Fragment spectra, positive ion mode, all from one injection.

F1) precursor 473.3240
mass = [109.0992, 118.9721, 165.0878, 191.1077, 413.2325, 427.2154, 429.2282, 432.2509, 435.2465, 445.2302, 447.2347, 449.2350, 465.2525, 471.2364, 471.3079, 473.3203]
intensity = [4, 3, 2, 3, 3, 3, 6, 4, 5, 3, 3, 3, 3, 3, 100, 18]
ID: Best ion formula, uncertain: C27H46NaO5+. Elutes at 344 s.

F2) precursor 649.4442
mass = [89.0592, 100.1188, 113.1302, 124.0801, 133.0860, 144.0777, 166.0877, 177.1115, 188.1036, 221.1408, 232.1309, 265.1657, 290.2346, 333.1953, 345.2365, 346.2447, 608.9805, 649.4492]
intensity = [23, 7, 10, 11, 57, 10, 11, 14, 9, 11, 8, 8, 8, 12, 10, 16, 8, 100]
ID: Fragments with one fitting formula: 133.0860 C6H13O3+, 89.0592 C4H9O2+. Often a marker: 133.0860 (polyethylene glycol unit), 89.0592 (polyethylene glycol unit); isomers are possible. No confident formula. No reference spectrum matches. Elutes at 432 s.

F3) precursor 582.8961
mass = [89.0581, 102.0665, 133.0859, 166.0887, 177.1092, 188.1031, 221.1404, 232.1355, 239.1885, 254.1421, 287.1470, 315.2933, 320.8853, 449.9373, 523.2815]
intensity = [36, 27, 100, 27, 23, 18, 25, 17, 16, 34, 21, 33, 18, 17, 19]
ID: Fragments with one fitting formula: 133.0859 C6H13O3+, 102.0665 C3H8N3O+. Often a marker: 133.0859 (polyethylene glycol unit); isomers are possible. No confident formula. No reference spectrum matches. Elutes at 436 s.

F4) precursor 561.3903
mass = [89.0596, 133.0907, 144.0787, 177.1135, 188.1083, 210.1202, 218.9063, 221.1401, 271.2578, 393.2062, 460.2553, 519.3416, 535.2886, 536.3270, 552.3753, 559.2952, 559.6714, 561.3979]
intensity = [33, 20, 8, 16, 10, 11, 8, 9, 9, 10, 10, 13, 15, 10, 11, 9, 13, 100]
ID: Mass differences fit C3H6 to 519.3416. Fragments with one fitting formula: 89.0596 C4H9O2+. Often a marker: 89.0596 (polyethylene glycol unit); isomers are possible. No confident formula. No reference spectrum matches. Elutes at 435 s.

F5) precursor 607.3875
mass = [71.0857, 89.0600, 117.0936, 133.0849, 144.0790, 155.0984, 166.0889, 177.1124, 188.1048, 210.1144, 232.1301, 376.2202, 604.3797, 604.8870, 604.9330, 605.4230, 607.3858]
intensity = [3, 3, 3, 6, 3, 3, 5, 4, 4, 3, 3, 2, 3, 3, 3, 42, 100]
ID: Fragments with one fitting formula: 89.0600 C4H9O2+, 71.0857 C5H11+. No confident formula. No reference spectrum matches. Elutes at 433 s.

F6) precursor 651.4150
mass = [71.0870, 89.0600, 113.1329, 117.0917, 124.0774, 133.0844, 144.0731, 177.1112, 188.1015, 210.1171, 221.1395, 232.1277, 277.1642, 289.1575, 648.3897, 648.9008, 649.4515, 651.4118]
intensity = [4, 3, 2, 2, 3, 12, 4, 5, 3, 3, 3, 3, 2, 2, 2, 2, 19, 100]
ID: Fragments with one fitting formula: 113.1329 C8H17+, 89.0600 C4H9O2+. Often a marker: 89.0600 (polyethylene glycol unit); isomers are possible. No confident formula. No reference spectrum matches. Elutes at 433 s.

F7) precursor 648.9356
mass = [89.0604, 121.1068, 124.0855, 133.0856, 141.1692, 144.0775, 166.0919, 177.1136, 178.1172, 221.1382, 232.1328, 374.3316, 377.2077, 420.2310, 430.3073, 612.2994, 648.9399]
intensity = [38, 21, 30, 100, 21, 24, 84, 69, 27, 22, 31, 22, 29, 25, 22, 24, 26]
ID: Fragments with one fitting formula: 133.0856 C6H13O3+. Often a marker: 133.0856 (polyethylene glycol unit); isomers are possible. No confident formula. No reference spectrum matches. Elutes at 434 s.

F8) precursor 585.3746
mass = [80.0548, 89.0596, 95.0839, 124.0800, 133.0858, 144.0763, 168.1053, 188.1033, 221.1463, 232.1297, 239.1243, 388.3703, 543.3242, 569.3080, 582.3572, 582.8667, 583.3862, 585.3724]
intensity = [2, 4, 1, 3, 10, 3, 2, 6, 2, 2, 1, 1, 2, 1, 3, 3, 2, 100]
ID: Mass differences fit C3H6 to 543.3242. Fragments with one fitting formula: 144.0763 C5H10N3O2+, 133.0858 C6H13O3+, 89.0596 C4H9O2+. Often a marker: 133.0858 (polyethylene glycol unit), 89.0596 (polyethylene glycol unit); isomers are possible. No confident formula. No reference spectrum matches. Elutes at 434 s.

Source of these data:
Species: Homo sapiens
Instrument: maXis
Preparation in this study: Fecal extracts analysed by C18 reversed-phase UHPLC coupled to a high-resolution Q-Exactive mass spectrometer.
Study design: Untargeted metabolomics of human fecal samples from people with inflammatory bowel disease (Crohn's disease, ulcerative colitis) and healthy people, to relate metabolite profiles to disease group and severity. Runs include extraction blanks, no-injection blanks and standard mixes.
This injection: clinical group: ulcerative colitis; material: feces
Dataset: IBD Severity Part 2 Human Samples
